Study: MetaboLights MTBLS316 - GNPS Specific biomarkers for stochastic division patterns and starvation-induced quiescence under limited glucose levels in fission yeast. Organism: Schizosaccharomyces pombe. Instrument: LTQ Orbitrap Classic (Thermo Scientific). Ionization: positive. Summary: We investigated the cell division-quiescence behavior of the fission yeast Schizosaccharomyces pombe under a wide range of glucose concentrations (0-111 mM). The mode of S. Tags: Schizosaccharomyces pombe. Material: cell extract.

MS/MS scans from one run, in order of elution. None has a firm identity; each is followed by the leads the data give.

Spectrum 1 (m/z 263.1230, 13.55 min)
[77.975,6],
[110.004,18],
[181.096,8] [C9H13N2O2+],
[197.060,11],
[199.107,100] [C9H15N2O3+],
[208.834,6]
Call: Ion formula probably C10H19N2O6+. Confidence 0.65.
Possible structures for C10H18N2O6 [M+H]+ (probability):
44% ornaline, NCCCC(NC(CCC(=O)O)C(=O)O)C(=O)O
56% other

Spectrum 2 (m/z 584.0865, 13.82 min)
[154.973,5] [C2H4O6P+],
[155.943,4],
[197.059,15],
[237.965,4] [C5H6NO6P2+],
[274.972,6],
[325.090,10],
[359.726,4],
[404.873,6],
[405.009,100] [C9H15N2O12P2+],
[490.748,5],
[523.107,5]
Call: [M+NH4]+ of C15H24N2O17P2; probably Uridine diphosphate glucose, O=c1nc(O)ccn1C1OC(COP(=O)(O)OP(=O)(O)OC2OC(CO)C(O)C(O)C2O)C(O)C1O or a near isomer. Confidence 0.75.
Possible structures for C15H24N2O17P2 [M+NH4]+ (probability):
75% Uridine diphosphate glucose, O=c1nc(O)ccn1C1OC(COP(=O)(O)OP(=O)(O)OC2OC(CO)C(O)C(O)C2O)C(O)C1O
4% O=c1ccn(C2OC(COP(=O)(O)OP(=O)(O)OC3OC(C(O)CO)C(O)C3O)C(O)C2O)c(=O)[nH]1
21% other

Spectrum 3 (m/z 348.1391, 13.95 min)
[110.004,13],
[155.082,6] [C7H11N2O2+],
[156.065,100] [C7H10NO3+],
[183.076,57] [C8H11N2O3+],
[184.059,24] [C8H10NO4+],
[197.062,14],
[219.097,27] [C8H15N2O5+],
[228.104,6],
[235.035,4] [C10H7N2O5+],
[285.108,10] [C12H17N2O6+],
[313.103,18] [C13H17N2O7+],
[319.194,5]
Call: Ion C13H22N3O8+, likely [M+H]+ of C13H21N3O8; structure open. Confidence 0.84.

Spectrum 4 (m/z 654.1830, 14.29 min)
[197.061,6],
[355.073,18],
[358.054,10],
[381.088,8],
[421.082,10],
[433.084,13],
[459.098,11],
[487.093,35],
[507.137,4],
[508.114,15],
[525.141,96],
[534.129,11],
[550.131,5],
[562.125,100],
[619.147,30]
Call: Precursor loses H2O + NH3 to 619.147, C5H7NO3 to 525.141. Formula: undetermined. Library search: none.

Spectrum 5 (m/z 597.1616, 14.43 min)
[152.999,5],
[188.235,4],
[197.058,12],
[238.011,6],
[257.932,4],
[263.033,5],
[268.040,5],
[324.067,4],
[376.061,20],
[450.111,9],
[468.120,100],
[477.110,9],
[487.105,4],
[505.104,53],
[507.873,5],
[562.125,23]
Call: Precursor loses H2O + NH3 to 562.125, C5H7NO3 to 468.120. Formula: undetermined. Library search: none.

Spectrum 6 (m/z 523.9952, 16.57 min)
[136.099,5],
[152.056,70] [C5H6N5O+],
[177.109,6],
[197.056,11],
[248.076,44],
[304.858,6],
[309.786,6],
[337.238,6],
[364.064,100],
[426.020,96] [C10H14N5O10P2+],
[432.063,5],
[498.897,5]
Call: Ion formula C10H17N5O14P3+; adduct and structure open. Confidence 0.97.

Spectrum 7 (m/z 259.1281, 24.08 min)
[110.006,9],
[140.093,6],
[169.097,100] [C8H13N2O2+],
[197.057,11],
[223.108,7] [C11H15N2O3+],
[229.117,12] [C10H17N2O4+]
Call: Ion formula probably C11H19N2O5+. Confidence 0.74.

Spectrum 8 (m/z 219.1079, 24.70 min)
[52.076,6],
[52.894,6],
[54.952,5],
[77.051,6],
[93.985,5],
[110.006,13],
[144.053,7],
[148.117,6],
[175.118,100] [C6H15N4O2+],
[197.053,16]
Call: Ion formula probably C7H15N4O4+. A better scan would help confirm this. Confidence 0.73.

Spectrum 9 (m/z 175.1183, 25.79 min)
[58.002,5],
[58.955,6],
[60.055,11],
[67.888,6],
[68.083,6],
[70.064,14] [C4H8N+],
[110.006,18],
[112.087,11] [C5H10N3+],
[115.087,8] [C5H11N2O+],
[116.070,100] [C5H10NO2+],
[130.097,71] [C5H12N3O+],
[140.080,11],
[150.190,6],
[175.118,21] [precursor]
Call: [M+H]+ of C6H14N4O2; best candidate, uncertain: Arginine, NC(N)=NCCCC(N)C(=O)O. Likely class: Carboxylic acids and derivatives. Confidence 0.58.
Possible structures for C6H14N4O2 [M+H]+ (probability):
58% Arginine, NC(N)=NCCCC(N)C(=O)O
4% [1-amino-4-(diaminomethylideneamino)butyl] formate, NC(N)=NCCCC(N)OC=O
3% 3-amino-5-(diaminomethylideneamino)pentanoic acid, N=C(N)NCCC(N)CC(=O)O
35% other
